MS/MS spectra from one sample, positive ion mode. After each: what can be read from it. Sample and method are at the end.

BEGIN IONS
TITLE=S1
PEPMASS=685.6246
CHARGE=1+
386.3408 100 C26H44NO+
384.3255 52 C26H42NO+
105.0696 48 C8H9+
401.3517 14 C26H45N2O+
403.3662 13 C26H47N2O+
131.0855 11 C10H11+
355.2972 7
117.0696 6 C9H9+
145.1014 6 C11H13+
171.0140 6
122.0963 5 C8H12N+
373.6742 4
187.1500 4
89.0592 4
394.0735 4
END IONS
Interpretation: Tentative composition C44H81N2O3+. Retention time: 925 s.
Structure candidates for C44H80N2O3 [M+H]+, most likely first: 15% CCCCCCCCCCCCCCCCCC(=O)NCc1cccc(CNC(=O)CCCCCCCCCCC(O)CCCCCC)c1 | 4% CCCCCCCCCCCCCCCCCC(=O)NCc1ccc(CNC(=O)CCCCCCCCCCC(O)CCCCCC)cc1 (in silico) | 81% something else

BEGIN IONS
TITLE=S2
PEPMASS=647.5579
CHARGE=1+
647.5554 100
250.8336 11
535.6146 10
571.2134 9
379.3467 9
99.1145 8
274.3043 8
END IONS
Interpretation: Composition C39H76NaO5+; not identified further. Another ion of the same compound would help confirm this. Retention time: 923 s.

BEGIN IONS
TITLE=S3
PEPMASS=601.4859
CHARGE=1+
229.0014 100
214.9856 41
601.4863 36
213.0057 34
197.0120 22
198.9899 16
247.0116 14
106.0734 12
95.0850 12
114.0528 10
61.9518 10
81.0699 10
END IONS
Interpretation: Small ions: 95.0850 C7H11+, 81.0699 C6H9+. Retention time: 935 s.

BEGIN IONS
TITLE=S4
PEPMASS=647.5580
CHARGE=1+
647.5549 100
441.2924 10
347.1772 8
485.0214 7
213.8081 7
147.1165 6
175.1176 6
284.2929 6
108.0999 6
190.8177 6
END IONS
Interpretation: Tentative composition C39H76NaO5+. Another ion of the same compound would help confirm this. Retention time: 937 s.

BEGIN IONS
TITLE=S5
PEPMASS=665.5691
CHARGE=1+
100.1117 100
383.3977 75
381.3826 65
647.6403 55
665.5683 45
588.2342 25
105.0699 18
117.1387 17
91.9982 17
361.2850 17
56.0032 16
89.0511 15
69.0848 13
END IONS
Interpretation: Small ions: 117.1387 C6H17N2+, 105.0699 C8H9+, 100.1117 C6H14N+. Retention time: 933 s.

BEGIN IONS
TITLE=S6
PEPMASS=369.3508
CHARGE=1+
324.3250 100
147.1168 33 C11H15+
161.1326 28 C12H17+
95.0852 23 C7H11+
109.1011 20 C8H13+
135.1169 18 C10H15+
81.0697 18 C6H9+
149.1324 13 C11H17+
175.1475 12 C13H19+ (loss of C14H26)
123.1166 12 C9H15+
121.1012 12 C9H13+
83.0853 12 C6H11+
97.1008 10 C7H13+
215.1786 9 C16H23+ (loss of C11H22)
57.0700 9 C4H9+
133.1011 8 C10H13+
69.0697 8 C5H9+
67.0543 7 C5H7+
205.1946 7 C15H25+ (loss of C12H20)
243.2103 7 C18H27+ (loss of C9H18)
259.2394 6
163.1482 6 C12H19+
END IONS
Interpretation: Composition C27H45+; not identified further. Class: Steroids and steroid derivatives. Retention time: 919 s.
Structure candidates, most likely first: 29% Cholesterol, CC(C)CCCC(C)C1CCC2C3CC=C4CC(O)CCC4(C)C3CCC12C as [M+H-H2O]+ | 10% 5-beta-cholestan-3-beta,6-beta-diol, CC(C)CCCC(C)C1CCC2C3CC(O)C4CC(O)CCC4(C)C3CCC12C as [M+H-2H2O]+ | 5% CC(C)CCCC(C)C1CCC2C3CCC4CC(O)CC(O)C4(C)C3CCC12C as [M+H-2H2O]+ | 4% 5beta-cholestane-3alpha,7alpha-diol, CC(C)CCCC(C)C1CCC2C3C(O)CC4CC(O)CCC4(C)C3CCC12C as [M+H-2H2O]+ | 3% 5alpha-Hydroxycholesterol, CC(C)CCCC(C)C1CCC2C3CCC4(O)CC(O)CCC4(C)C3CCC12C as [M+H-2H2O]+ | 49% something else

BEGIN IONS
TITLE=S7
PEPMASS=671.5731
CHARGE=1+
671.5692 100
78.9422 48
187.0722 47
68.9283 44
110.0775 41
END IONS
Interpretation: Composition C45H76NaO2+; not identified further. A better scan would help confirm this. Retention time: 930 s.

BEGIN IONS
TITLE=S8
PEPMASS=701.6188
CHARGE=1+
384.3252 100 C26H42NO+
401.3515 51 C26H45N2O+
105.0698 20 C8H9+
131.0850 18 C10H11+
117.0698 14 C9H9+
355.2975 12 C25H39O+
665.5955 8 C44H77N2O2+ (loss of 2 H2O)
145.1006 6 C11H13+
367.2978 5 C26H39O+
201.1626 4
143.0850 3
END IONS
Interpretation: Tentative composition C44H81N2O4+. Retention time: 938 s.
Structure candidates for C44H80N2O4 [M+H]+, most likely first: 47% CCCCCCC(O)CCCCCCCCCCC(=O)NCc1cccc(CNC(=O)CCCCCCCCCCC(O)CCCCCC)c1 | 53% something else

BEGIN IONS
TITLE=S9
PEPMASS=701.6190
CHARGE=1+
384.3251 100 C26H42NO+
401.3516 46 C26H45N2O+
105.0697 25 C8H9+
131.0853 19 C10H11+
117.0695 16 C9H9+
355.2995 15 C25H39O+
665.5927 8
367.2987 6 C26H39O+
145.1009 5 C11H13+
201.1643 4 C15H21+
122.0963 3
END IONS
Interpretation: Tentative composition C44H81N2O4+. Class: Fatty Acyls. Retention time: 931 s.
Structure candidates for C44H80N2O4 [M+H]+, most likely first: 47% CCCCCCC(O)CCCCCCCCCCC(=O)NCc1cccc(CNC(=O)CCCCCCCCCCC(O)CCCCCC)c1 | 53% something else

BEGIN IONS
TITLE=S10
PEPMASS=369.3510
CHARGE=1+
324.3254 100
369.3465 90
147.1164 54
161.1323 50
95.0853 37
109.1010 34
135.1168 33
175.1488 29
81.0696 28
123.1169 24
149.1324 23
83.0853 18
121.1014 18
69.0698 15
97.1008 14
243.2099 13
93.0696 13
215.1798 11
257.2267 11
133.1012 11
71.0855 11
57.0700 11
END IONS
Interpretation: Small ions: 161.1323 C12H17+, 149.1324 C11H17+, 147.1164 C11H15+, 135.1168 C10H15+, 133.1012 C10H13+, 123.1169 C9H15+, 121.1014 C9H13+, 109.1010 C8H13+, 97.1008 C7H13+, 95.0853 C7H11+, 93.0696 C7H9+, 83.0853 C6H11+, 81.0696 C6H9+, 71.0855 C5H11+, 69.0698 C5H9+, 57.0700 C4H9+. Retention time: 926 s.

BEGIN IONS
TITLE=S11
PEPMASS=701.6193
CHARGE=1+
384.3249 100 C26H42NO+
401.3517 47 C26H45N2O+
105.0698 24 C8H9+
131.0854 18 C10H11+
117.0698 16 C9H9+
355.2993 14 C25H39O+
665.5966 11 C44H77N2O2+ (loss of 2 H2O)
145.1010 5 C11H13+
367.3006 5
122.0957 4 C8H12N+
215.1791 4
143.0851 3
241.1935 3
201.1631 3
END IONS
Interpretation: Tentative composition C44H81N2O4+. Retention time: 924 s.
Structure candidates for C44H80N2O4 [M+H]+, most likely first: 47% CCCCCCC(O)CCCCCCCCCCC(=O)NCc1cccc(CNC(=O)CCCCCCCCCCC(O)CCCCCC)c1 | 53% something else

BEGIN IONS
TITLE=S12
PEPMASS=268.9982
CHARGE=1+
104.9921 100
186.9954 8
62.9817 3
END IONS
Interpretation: Reads as salt cluster ion (C6H9O6Na4+). Retention time: 932 s.

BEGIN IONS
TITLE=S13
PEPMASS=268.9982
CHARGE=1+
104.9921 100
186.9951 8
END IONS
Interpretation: Reads as salt cluster ion (C6H9O6Na4+). Retention time: 925 s.

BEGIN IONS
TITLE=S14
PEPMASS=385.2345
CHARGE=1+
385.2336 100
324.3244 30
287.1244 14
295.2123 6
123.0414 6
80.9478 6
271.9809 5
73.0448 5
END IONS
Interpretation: Tentative composition C22H34NaO4+. Retention time: 931 s.

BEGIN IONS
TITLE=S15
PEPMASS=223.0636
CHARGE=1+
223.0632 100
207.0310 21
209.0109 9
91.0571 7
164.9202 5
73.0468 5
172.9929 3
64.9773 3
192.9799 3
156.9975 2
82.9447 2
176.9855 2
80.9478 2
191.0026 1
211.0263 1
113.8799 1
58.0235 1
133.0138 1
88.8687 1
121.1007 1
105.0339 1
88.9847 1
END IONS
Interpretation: Reads as siloxane background ion. Retention time: 924 s.

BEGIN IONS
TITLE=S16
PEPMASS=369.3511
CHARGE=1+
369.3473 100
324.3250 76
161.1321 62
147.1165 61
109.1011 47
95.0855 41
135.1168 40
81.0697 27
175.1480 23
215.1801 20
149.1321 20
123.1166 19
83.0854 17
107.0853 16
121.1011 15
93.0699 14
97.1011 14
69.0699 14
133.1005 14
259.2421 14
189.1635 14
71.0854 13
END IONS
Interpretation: Small ions: 161.1321 C12H17+, 149.1321 C11H17+, 147.1165 C11H15+, 135.1168 C10H15+, 133.1005 C10H13+, 123.1166 C9H15+, 121.1011 C9H13+, 109.1011 C8H13+, 107.0853 C8H11+, 97.1011 C7H13+, 95.0855 C7H11+, 93.0699 C7H9+, 83.0854 C6H11+, 81.0697 C6H9+, 71.0854 C5H11+, 69.0699 C5H9+. Retention time: 933 s.

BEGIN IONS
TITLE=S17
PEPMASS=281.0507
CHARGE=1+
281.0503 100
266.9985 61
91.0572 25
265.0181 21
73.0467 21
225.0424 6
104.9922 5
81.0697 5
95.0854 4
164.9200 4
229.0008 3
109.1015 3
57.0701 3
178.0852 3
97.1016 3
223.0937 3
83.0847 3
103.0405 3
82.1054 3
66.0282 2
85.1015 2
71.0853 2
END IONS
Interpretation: Reads as siloxane background ion. Retention time: 919 s.

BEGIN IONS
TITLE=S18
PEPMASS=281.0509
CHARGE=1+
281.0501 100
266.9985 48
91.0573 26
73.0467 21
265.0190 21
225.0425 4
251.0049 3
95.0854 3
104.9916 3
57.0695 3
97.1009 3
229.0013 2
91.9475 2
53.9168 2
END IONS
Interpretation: Reads as siloxane background ion. Retention time: 926 s.

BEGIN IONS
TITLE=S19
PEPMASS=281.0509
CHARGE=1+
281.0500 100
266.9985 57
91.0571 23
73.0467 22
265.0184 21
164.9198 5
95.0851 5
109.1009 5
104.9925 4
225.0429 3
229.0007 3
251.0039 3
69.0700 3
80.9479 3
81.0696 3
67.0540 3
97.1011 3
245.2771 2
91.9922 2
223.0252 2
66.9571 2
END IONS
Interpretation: Reads as siloxane background ion. Retention time: 933 s.

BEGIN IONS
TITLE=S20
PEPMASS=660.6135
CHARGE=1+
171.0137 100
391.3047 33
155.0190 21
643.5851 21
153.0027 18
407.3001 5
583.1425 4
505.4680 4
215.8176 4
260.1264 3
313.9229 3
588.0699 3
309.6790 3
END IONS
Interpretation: Tentative composition C39H82NO6+. Another ion of the same compound would help confirm this. Some main peaks are unassigned, so the spectrum may be mixed. Retention time: 933 s.

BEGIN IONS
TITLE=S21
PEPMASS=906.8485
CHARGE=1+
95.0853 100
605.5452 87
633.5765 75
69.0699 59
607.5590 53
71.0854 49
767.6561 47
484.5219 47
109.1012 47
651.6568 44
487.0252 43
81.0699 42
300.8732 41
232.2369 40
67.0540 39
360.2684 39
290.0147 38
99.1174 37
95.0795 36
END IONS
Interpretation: Tentative composition C57H112NO6+. Retention time: 922 s.

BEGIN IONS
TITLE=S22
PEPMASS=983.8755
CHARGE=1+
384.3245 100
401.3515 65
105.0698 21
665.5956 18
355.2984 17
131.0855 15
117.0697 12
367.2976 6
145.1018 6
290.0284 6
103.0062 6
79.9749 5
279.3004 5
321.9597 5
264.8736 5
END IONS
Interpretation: Small ions: 131.0855 C10H11+, 117.0697 C9H9+, 105.0698 C8H9+. Retention time: 928 s.

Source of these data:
Species: Homo sapiens
Instrument: Thermo Q Exactive Orbitrap
This injection: genotype: wild type; time: 24 hours; method: reversed phase C18, positive mode; material: lung cancer cells; strain: A549; treatment: 10pc FBS and [U-13C6] glucose
Study: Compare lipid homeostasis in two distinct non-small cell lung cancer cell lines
